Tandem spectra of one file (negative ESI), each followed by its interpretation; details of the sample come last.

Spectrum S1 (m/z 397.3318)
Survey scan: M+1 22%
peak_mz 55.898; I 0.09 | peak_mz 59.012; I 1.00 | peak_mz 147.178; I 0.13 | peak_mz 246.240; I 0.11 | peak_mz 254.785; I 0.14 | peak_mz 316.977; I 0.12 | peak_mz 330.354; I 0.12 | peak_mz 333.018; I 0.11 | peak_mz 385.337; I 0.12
Tentative composition C24H45O4-. Some main peaks are unassigned, so the spectrum may be mixed. Retention time: 765 s. CE 60.

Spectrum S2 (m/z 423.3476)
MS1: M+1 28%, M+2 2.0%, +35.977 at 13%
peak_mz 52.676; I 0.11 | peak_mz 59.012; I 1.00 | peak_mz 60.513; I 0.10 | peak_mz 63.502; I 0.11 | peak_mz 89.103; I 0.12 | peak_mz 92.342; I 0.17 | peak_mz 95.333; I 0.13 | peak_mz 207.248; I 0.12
Tentative composition C26H47O4-. Retention time: 766 s. CE 60.

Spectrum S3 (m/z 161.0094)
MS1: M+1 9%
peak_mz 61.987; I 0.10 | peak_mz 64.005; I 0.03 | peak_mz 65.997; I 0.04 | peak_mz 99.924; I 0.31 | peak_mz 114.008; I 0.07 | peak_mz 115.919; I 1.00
Reads as inorganic or metal-containing ion. (p = 0.80). Retention time: 757 s. CE 60.

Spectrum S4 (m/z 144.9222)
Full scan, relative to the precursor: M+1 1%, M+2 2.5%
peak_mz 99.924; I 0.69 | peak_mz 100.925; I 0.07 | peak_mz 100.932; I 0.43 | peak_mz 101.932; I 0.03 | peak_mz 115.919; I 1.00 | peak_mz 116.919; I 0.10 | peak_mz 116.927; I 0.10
Reads as inorganic or metal-containing ion. (p = 0.80). Retention time: 776 s. CE 60.

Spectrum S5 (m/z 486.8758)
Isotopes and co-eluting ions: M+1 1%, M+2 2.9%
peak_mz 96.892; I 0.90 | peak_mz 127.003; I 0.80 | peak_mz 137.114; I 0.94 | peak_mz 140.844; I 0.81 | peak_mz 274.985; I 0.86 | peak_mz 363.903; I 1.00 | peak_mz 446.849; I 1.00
Reads as inorganic or metal-containing ion. (p = 0.65). Retention time: 742 s. CE 60.

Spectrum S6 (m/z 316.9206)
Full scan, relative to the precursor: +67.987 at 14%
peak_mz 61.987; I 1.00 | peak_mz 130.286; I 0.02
Tentative composition C7H8ClO6P2S-. This scan alone may not settle the call. Some main peaks are unassigned, so the spectrum may be mixed. Retention time: 770 s. CE 60.

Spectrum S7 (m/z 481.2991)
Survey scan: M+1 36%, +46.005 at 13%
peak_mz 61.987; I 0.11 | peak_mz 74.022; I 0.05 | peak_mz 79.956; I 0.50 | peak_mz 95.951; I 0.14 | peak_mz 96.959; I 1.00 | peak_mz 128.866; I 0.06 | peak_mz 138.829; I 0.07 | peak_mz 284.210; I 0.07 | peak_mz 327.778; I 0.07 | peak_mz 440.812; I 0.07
Tentative composition C27H45O5S-. Retention time: 776 s. CE 60.

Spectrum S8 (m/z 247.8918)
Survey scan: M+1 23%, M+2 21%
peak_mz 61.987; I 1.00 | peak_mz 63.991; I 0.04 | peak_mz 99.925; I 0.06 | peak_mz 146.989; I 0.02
Reads as inorganic or metal-containing ion. This scan alone may not settle the call. (p = 0.78). Retention time: 772 s. CE 60.

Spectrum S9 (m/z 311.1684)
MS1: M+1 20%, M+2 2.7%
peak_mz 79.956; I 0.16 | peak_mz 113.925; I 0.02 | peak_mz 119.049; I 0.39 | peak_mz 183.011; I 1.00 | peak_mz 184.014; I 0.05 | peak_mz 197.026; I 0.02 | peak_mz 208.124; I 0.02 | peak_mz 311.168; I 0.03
Ion formula C17H27O3S-; adduct and structure open. This scan alone may not settle the call. Retention time: 778 s. CE 60.

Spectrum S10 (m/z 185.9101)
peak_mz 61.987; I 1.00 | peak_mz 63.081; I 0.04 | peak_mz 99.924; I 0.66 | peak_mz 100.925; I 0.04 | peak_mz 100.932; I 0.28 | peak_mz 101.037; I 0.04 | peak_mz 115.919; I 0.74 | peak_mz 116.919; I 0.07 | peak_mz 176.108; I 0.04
Reads as inorganic or metal-containing ion. (p = 0.80). Retention time: 776 s. CE 60.

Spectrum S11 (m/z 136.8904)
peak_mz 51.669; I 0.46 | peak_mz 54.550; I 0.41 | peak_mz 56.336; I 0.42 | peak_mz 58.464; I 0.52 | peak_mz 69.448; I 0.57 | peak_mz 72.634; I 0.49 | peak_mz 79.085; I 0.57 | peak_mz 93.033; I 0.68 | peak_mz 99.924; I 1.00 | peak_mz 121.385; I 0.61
Reads as inorganic or metal-containing ion. This scan alone may not settle the call. (p = 0.78). Retention time: 751 s. CE 60.

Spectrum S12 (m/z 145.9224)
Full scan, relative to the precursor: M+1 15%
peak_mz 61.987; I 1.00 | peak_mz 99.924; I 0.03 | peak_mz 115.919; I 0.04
Reads as inorganic or metal-containing ion. (p = 0.80). Retention time: 779 s. CE 60.

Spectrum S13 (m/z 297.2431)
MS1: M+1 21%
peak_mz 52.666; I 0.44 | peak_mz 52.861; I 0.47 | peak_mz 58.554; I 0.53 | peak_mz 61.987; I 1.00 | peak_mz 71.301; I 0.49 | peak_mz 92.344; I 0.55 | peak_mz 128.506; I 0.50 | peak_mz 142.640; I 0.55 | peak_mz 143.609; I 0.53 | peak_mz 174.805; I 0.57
Tentative composition C18H33O3-. This scan alone may not settle the call. Some main peaks are unassigned, so the spectrum may be mixed. Retention time: 759 s. CE 60.

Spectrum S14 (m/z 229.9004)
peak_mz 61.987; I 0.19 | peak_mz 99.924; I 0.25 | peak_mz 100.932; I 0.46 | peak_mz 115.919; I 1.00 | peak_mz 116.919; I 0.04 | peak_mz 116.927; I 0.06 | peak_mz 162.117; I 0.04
Reads as inorganic or metal-containing ion. (p = 0.80). Retention time: 774 s. CE 60.

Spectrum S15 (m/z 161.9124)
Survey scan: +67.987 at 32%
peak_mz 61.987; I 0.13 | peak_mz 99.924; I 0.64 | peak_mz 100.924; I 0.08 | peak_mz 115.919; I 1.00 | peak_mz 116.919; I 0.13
Reads as inorganic or metal-containing ion. (p = 0.80). Retention time: 774 s. CE 60.

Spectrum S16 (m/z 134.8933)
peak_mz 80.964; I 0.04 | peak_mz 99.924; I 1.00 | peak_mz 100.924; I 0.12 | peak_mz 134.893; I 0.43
Reads as inorganic or metal-containing ion. (p = 0.80). Retention time: 776 s. CE 60.

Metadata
Source: Rattus norvegicus
Instrument: Thermo Q Exactive Orbitrap
Material: feces
Time: 2 weeks
Dose: 100 mg/kg body weight
Health: CCl4-induced liver fibrosis
Sample metadata: concentration: 100 mg/kg (body weight)
Data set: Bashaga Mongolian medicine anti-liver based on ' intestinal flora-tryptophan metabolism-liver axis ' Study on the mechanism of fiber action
